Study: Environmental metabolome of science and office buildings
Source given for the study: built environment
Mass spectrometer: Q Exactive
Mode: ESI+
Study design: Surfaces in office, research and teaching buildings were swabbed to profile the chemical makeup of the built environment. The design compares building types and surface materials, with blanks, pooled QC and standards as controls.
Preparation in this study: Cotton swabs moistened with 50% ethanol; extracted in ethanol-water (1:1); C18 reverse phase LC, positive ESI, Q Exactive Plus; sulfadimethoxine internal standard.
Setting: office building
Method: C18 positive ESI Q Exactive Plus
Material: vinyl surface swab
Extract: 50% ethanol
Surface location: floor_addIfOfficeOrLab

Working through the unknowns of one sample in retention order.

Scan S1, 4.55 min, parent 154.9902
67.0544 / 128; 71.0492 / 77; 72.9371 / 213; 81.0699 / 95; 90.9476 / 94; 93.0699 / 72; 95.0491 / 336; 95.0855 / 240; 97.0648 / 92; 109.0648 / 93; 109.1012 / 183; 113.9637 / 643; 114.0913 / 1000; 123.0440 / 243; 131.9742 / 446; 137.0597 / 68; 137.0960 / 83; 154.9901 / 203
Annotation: Likely iron adduct ion: FeC4H7N2O+. A better scan would help confirm this. (p = 0.93)

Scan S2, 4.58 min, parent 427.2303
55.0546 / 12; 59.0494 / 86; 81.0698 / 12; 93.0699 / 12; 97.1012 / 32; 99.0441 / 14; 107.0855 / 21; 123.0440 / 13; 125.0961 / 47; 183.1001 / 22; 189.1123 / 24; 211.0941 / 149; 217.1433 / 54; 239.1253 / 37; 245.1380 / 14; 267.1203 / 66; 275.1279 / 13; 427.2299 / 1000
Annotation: Ion formula probably C20H36NaO8+.
Peaks:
- 427.2299 = precursor
- 267.1203 = C12H20NaO5+
- 245.1380 = C12H21O5+
- 239.1253 = C11H20NaO4+
- 217.1433 = C11H21O4+
- 211.0941 = C9H16NaO4+
- 189.1123 = C9H17O4+
- 125.0961 = C8H13O+
- 123.0440 = C7H7O2+
- 107.0855 = C8H11+
- 99.0441 = C5H7O2+
- 97.1012 = C7H13+
- 93.0699 = C7H9+
- 81.0698 = C6H9+
- 59.0494 = C3H7O+
- 55.0546 = C4H7+

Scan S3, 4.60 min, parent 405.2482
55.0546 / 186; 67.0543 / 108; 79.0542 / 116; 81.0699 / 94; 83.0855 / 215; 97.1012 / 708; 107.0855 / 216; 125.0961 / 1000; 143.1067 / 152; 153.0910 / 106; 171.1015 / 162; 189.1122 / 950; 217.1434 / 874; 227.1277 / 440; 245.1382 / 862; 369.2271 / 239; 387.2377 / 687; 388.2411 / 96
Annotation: Ion formula probably C20H37O8+.
Peaks:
- 387.2377 = C20H35O7+ (loss of H2O)
- 369.2271 = C20H33O6+ (loss of 2 H2O)
- 245.1382 = C12H21O5+
- 227.1277 = C12H19O4+
- 217.1434 = C11H21O4+
- 189.1122 = C9H17O4+
- 171.1015 = C9H15O3+
- 153.0910 = C9H13O2+
- 143.1067 = C8H15O2+
- 125.0961 = C8H13O+
- 107.0855 = C8H11+
- 97.1012 = C7H13+
- 83.0855 = C6H11+
- 81.0699 = C6H9+
- 79.0542 = C6H7+
- 67.0543 = C5H7+
- 55.0546 = C4H7+

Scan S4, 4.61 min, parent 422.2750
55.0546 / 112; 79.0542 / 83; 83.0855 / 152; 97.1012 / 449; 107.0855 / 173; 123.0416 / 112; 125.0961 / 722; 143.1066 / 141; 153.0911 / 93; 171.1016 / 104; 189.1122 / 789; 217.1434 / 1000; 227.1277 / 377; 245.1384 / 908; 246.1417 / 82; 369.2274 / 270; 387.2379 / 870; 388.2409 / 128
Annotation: Ion formula probably C20H40NO8+.
Peaks:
- 387.2379 = C20H35O7+ (loss of H2O + NH3)
- 369.2274 = C20H33O6+ (loss of 2 H2O + NH3)
- 245.1384 = C12H21O5+
- 227.1277 = C12H19O4+
- 217.1434 = C11H21O4+
- 189.1122 = C9H17O4+
- 171.1016 = C9H15O3+
- 153.0911 = C9H13O2+
- 143.1066 = C8H15O2+
- 125.0961 = C8H13O+
- 107.0855 = C8H11+
- 97.1012 = C7H13+
- 83.0855 = C6H11+
- 79.0542 = C6H7+
- 55.0546 = C4H7+

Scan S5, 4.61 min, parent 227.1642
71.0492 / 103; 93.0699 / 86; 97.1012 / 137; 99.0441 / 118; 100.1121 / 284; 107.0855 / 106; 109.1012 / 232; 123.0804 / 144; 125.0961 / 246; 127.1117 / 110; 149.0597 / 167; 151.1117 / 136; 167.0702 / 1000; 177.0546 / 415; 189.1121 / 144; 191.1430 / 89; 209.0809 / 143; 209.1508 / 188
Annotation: Likely formula C13H22O3 ([M+H]+, ion C13H23O3+).

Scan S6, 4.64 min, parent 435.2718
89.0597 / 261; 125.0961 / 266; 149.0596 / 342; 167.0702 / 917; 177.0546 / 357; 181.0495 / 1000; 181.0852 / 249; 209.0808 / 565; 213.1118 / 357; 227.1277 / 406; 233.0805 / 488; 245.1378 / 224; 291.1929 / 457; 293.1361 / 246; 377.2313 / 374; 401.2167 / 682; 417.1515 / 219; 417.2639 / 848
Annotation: By mass alone: 167.0702 C9H11O3+, 125.0961 C8H13O+, 89.0597 C4H9O2+. Formula: undetermined. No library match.

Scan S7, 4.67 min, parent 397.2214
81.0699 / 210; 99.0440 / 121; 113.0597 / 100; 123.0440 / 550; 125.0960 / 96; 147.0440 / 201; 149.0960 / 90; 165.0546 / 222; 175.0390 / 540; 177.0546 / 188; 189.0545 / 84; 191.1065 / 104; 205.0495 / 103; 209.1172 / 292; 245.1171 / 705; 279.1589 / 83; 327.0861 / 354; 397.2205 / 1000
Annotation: By mass alone: 149.0960 C10H13O+, 125.0960 C8H13O+, 123.0440 C7H7O2+, 113.0597 C6H9O2+, 99.0440 C5H7O2+, 81.0699 C6H9+. Tentative formulas, best first: C21H33O7+ (83% of fragment height). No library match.

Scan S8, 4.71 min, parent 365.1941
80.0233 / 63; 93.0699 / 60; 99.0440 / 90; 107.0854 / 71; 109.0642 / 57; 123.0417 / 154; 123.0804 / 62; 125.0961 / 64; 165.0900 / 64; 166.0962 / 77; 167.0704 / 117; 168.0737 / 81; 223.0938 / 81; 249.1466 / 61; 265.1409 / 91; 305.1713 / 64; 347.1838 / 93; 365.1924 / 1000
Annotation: Ion formula probably C18H30NaO6+. A better scan would help confirm this. (p = 0.79).
Peaks:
- 365.1924 = precursor
- 347.1838 = C18H28NaO5+ (loss of H2O)
- 305.1713 = C16H26NaO4+ (loss of C2H4O2)
- 265.1409 = C13H22NaO4+
- 249.1466 = C13H22NaO3+
- 223.0938 = C10H16NaO4+
- 167.0704 = C9H11O3+
- 165.0900 = C10H13O2+
- 125.0961 = C8H13O+
- 123.0804 = C8H11O+
- 123.0417 = C5H8NaO2+
- 109.0642 = C7H9O+
- 107.0854 = C8H11+
- 99.0440 = C5H7O2+
- 93.0699 = C7H9+

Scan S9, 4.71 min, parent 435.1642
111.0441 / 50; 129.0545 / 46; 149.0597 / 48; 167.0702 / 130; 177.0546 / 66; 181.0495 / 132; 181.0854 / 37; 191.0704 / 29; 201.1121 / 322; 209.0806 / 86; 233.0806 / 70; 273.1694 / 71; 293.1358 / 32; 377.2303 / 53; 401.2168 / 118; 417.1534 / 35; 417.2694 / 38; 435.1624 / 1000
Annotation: Ion formula probably C22H27O9+. Another ion of the same compound would help confirm this. (p = 0.54).
Peaks:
- 435.1624 = precursor
- 417.1534 = C22H25O8+ (loss of H2O)
- 233.0806 = C13H13O4+
- 209.0806 = C11H13O4+
- 201.1121 = C10H17O4+
- 191.0704 = C11H11O3+
- 181.0854 = C10H13O3+
- 181.0495 = C9H9O4+
- 177.0546 = C10H9O3+
- 167.0702 = C9H11O3+
- 149.0597 = C9H9O2+
- 129.0545 = C6H9O3+
- 111.0441 = C6H7O2+

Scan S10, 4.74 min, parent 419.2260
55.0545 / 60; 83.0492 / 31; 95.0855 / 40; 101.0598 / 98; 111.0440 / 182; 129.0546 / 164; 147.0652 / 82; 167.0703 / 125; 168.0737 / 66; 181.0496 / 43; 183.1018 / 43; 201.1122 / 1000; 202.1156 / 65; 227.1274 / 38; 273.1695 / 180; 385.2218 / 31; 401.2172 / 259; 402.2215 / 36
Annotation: [M+H]+ of C20H34O9; probably (AA-BD)2 linear, O=C(O)CCCCC(=O)OCCCCOC(=O)CCCCC(=O)OCCCCO or a near isomer. (p = 0.70).
Possible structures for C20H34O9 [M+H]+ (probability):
- 0.18 (AA-BD)2 linear, O=C(O)CCCCC(=O)OCCCCOC(=O)CCCCC(=O)OCCCCO
- 0.82 other
Peaks:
- 401.2172 = C20H33O8+ (loss of H2O)
- 273.1695 = C14H25O5+
- 201.1122 = C10H17O4+
- 183.1018 = C10H15O3+
- 181.0496 = C9H9O4+
- 167.0703 = C9H11O3+
- 147.0652 = C6H11O4+
- 129.0546 = C6H9O3+
- 111.0440 = C6H7O2+
- 101.0598 = C5H9O2+
- 95.0855 = C7H11+
- 55.0545 = C4H7+

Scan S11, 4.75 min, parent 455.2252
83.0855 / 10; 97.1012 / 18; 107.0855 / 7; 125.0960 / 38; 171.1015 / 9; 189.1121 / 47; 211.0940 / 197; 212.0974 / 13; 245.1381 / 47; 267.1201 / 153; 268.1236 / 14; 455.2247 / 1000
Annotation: Ion formula probably C21H36NaO9+.
Peaks:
- 455.2247 = precursor
- 267.1201 = C12H20NaO5+
- 245.1381 = C12H21O5+
- 211.0940 = C9H16NaO4+
- 189.1121 = C9H17O4+
- 171.1015 = C9H15O3+
- 125.0960 = C8H13O+
- 97.1012 = C7H13+
- 83.0855 = C6H11+

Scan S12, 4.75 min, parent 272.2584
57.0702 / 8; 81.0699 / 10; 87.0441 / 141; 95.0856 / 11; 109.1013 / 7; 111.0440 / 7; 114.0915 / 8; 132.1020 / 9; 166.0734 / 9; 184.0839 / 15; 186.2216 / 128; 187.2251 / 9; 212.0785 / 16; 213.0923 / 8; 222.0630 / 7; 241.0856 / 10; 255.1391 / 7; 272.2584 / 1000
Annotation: [M]+ of C16H34NO2; probably 3-carboxypropyl-decyl-dimethylazanium, CCCCCCCCCC[N+](C)(C)CCCC(=O)O or a near isomer. (p = 0.73).
Possible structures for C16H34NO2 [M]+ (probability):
- 0.73 3-carboxypropyl-decyl-dimethylazanium, CCCCCCCCCC[N+](C)(C)CCCC(=O)O
- 0.27 other
Peaks:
- 272.2584 = precursor
- 186.2216 = C12H28N+ (loss of C4H6O2)
- 132.1020 = C6H14NO2+
- 114.0915 = C6H12NO+
- 109.1013 = C8H13+
- 95.0856 = C7H11+
- 87.0441 = C4H7O2+
- 81.0699 = C6H9+
- 57.0702 = C4H9+

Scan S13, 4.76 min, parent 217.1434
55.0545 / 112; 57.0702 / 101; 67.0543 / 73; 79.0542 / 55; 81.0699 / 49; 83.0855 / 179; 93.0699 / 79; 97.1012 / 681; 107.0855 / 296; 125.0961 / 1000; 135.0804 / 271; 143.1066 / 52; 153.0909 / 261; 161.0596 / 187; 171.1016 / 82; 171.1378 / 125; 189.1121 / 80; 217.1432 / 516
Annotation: [M+H]+ of C11H20O4; best candidate, uncertain: azelaic acid monoethyl ester, CCOC(=O)CCCCCCCC(=O)O. (p = 0.54).
Possible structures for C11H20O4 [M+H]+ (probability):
- 0.54 azelaic acid monoethyl ester, CCOC(=O)CCCCCCCC(=O)O
- 0.03 Undecanedioic acid, O=C(O)CCCCCCCCCC(=O)O
- 0.43 other
Peaks:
- 217.1432 = precursor
- 189.1121 = C9H17O4+ (loss of C2H4)
- 171.1378 = C10H19O2+ (loss of CH2O2)
- 171.1016 = C9H15O3+ (loss of C2H6O)
- 153.0909 = C9H13O2+ (loss of C2H8O2)
- 143.1066 = C8H15O2+ (loss of C3H6O2)
- 135.0804 = C9H11O+ (loss of C2H10O3)
- 125.0961 = C8H13O+ (loss of C3H8O3)
- 107.0855 = C8H11+
- 97.1012 = C7H13+
- 93.0699 = C7H9+
- 83.0855 = C6H11+
- 81.0699 = C6H9+
- 79.0542 = C6H7+
- 67.0543 = C5H7+
- 57.0702 = C4H9+
- 55.0545 = C4H7+

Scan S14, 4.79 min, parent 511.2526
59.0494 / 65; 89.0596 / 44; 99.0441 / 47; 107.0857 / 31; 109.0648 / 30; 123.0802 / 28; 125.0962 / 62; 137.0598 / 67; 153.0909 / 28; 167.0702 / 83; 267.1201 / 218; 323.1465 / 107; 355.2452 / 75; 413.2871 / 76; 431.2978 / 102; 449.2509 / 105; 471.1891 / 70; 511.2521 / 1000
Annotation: Ion formula probably C24H40NaO10+. (p = 0.88).
Peaks:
- 511.2521 = precursor
- 449.2509 = C23H38NaO7+ (loss of CH2O3)
- 355.2452 = C18H36NaO5+
- 323.1465 = C15H24NaO6+
- 267.1201 = C12H20NaO5+
- 167.0702 = C9H11O3+
- 153.0909 = C9H13O2+
- 137.0598 = C8H9O2+
- 125.0962 = C8H13O+
- 123.0802 = C8H11O+
- 109.0648 = C7H9O+
- 107.0857 = C8H11+
- 99.0441 = C5H7O2+
- 89.0596 = C4H9O2+
- 59.0494 = C3H7O+

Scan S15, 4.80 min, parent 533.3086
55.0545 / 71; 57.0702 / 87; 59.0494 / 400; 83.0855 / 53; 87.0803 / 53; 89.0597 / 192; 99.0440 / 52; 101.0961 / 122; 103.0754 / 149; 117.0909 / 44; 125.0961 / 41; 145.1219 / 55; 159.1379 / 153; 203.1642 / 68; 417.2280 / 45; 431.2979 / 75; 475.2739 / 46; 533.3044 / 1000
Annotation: By mass alone: 159.1379 C9H19O2+, 145.1219 C8H17O2+, 125.0961 C8H13O+, 117.0909 C6H13O2+, 103.0754 C5H11O2+, 101.0961 C6H13O+, 99.0440 C5H7O2+, 89.0597 C4H9O2+, 87.0803 C5H11O+, 83.0855 C6H11+, 59.0494 C3H7O+, 57.0702 C4H9+, 55.0545 C4H7+. Tentative formulas, best first: C28H46NaO8+ (89% of fragment height). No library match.

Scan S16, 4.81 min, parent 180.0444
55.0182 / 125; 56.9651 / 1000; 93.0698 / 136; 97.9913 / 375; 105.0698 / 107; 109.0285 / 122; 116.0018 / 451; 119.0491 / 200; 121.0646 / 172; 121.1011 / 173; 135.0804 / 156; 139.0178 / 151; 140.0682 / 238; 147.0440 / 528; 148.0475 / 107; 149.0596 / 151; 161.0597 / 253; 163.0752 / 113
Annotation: By mass alone: 105.0698 C8H9+, 55.0182 C3H3O+. Formula: undetermined. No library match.

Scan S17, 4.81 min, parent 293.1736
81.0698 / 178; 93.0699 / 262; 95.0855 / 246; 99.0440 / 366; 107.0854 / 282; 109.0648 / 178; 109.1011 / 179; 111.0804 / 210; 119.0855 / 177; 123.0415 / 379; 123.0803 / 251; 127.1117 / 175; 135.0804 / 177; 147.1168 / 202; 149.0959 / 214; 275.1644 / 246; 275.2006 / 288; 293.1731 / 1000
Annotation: Composition C17H25O4+; not identified further. A better scan would help confirm this. (p = 0.90).
Peaks:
- 293.1731 = precursor
- 275.1644 = C17H23O3+ (loss of H2O)
- 149.0959 = C10H13O+
- 147.1168 = C11H15+
- 135.0804 = C9H11O+
- 127.1117 = C8H15O+
- 123.0803 = C8H11O+
- 119.0855 = C9H11+
- 111.0804 = C7H11O+
- 109.1011 = C8H13+
- 109.0648 = C7H9O+
- 107.0854 = C8H11+
- 99.0440 = C5H7O2+
- 95.0855 = C7H11+
- 93.0699 = C7H9+
- 81.0698 = C6H9+

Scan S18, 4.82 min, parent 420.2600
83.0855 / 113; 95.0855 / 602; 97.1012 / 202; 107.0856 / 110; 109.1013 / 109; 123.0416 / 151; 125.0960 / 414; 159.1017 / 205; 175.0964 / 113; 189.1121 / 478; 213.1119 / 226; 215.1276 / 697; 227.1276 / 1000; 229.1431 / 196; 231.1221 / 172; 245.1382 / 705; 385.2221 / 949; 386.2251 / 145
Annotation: Ion formula probably C20H38NO8+.
Peaks:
- 385.2221 = C20H33O7+ (loss of H2O + NH3)
- 245.1382 = C12H21O5+
- 231.1221 = C11H19O5+
- 229.1431 = C12H21O4+
- 227.1276 = C12H19O4+
- 215.1276 = C11H19O4+
- 213.1119 = C11H17O4+
- 189.1121 = C9H17O4+
- 175.0964 = C8H15O4+
- 159.1017 = C8H15O3+
- 125.0960 = C8H13O+
- 109.1013 = C8H13+
- 107.0856 = C8H11+
- 97.1012 = C7H13+
- 95.0855 = C7H11+
- 83.0855 = C6H11+

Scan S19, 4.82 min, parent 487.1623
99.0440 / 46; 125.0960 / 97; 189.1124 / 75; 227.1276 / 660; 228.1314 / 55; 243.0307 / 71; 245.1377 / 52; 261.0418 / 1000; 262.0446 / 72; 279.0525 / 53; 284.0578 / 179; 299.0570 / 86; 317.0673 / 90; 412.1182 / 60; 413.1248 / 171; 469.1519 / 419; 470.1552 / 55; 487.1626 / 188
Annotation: Mass differences fit H2O to 469.1519. By mass alone: 125.0960 C8H13O+. Tentative formulas, best first: C29H24N2NaO4+ (89% of fragment height); C21H28N4NaO6S+ (97% of fragment height). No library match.

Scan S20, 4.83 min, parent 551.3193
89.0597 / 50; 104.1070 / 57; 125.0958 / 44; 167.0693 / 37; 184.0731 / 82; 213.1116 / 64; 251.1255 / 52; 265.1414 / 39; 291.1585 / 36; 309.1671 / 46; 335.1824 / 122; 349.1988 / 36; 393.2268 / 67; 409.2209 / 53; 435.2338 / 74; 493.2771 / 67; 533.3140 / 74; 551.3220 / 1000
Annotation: By mass alone: 125.0958 C8H13O+, 104.1070 C5H14NO+, 89.0597 C4H9O2+. Formula: undetermined. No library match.

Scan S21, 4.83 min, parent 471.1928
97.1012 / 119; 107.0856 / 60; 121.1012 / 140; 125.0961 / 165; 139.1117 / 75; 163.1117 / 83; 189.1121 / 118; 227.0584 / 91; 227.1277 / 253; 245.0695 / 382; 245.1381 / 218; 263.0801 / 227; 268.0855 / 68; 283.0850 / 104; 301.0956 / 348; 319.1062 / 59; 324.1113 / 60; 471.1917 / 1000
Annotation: By mass alone: 163.1117 C11H15O+, 139.1117 C9H15O+, 125.0961 C8H13O+, 121.1012 C9H13+, 107.0856 C8H11+, 97.1012 C7H13+. Tentative formulas, best first: C25H28FN2O6+ (97% of fragment height). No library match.

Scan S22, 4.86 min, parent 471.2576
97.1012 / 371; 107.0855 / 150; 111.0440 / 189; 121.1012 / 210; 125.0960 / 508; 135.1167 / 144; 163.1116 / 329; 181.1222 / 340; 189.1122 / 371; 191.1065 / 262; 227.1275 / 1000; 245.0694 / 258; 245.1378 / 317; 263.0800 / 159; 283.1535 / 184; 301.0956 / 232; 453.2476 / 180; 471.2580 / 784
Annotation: Likely formula C24H38O9 ([M+H]+, ion C24H39O9+). (p = 0.77).
Peaks:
- 471.2580 = precursor
- 453.2476 = C24H37O8+ (loss of H2O)
- 283.1535 = C15H23O5+
- 245.1378 = C12H21O5+
- 227.1275 = C12H19O4+
- 191.1065 = C12H15O2+
- 189.1122 = C9H17O4+
- 181.1222 = C11H17O2+
- 163.1116 = C11H15O+
- 135.1167 = C10H15+
- 125.0960 = C8H13O+
- 121.1012 = C9H13+
- 111.0440 = C6H7O2+
- 107.0855 = C8H11+
- 97.1012 = C7H13+

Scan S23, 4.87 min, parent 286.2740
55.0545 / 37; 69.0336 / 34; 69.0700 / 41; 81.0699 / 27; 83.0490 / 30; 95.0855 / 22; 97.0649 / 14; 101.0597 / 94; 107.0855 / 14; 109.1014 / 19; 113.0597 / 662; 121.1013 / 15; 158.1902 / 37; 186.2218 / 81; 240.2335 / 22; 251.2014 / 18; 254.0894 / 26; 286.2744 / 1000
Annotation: Likely formula C17H36NO2 ([M]+, ion C17H36NO2+). (p = 0.71).
Possible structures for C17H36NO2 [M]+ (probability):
- 0.11 CCCCCCCCCC[N+](C)(C)CCCCC(=O)O (in silico)
- 0.89 other
Peaks:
- 286.2744 = precursor
- 186.2218 = C12H28N+
- 158.1902 = C10H24N+
- 113.0597 = C6H9O2+
- 101.0597 = C5H9O2+
- 83.0490 = C5H7O+
- 81.0699 = C6H9+
- 69.0700 = C5H9+
- 69.0336 = C4H5O+
- 55.0545 = C4H7+

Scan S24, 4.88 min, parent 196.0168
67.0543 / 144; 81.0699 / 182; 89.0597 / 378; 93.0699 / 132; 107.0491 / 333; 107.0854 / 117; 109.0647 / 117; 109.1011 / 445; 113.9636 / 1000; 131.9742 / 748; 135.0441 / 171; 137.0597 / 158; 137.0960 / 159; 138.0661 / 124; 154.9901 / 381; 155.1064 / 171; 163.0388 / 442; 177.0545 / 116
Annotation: Likely iron adduct ion: FeC6H10N3O+. A better scan would help confirm this. (p = 0.72)

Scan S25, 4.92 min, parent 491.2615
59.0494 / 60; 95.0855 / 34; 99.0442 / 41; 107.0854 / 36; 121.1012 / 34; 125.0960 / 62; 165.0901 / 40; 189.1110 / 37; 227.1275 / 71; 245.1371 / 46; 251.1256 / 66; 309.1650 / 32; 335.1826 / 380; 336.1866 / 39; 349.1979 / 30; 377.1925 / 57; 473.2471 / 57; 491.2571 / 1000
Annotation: By mass alone: 125.0960 C8H13O+, 121.1012 C9H13+, 107.0854 C8H11+, 99.0442 C5H7O2+, 95.0855 C7H11+, 59.0494 C3H7O+. Formula: undetermined. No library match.
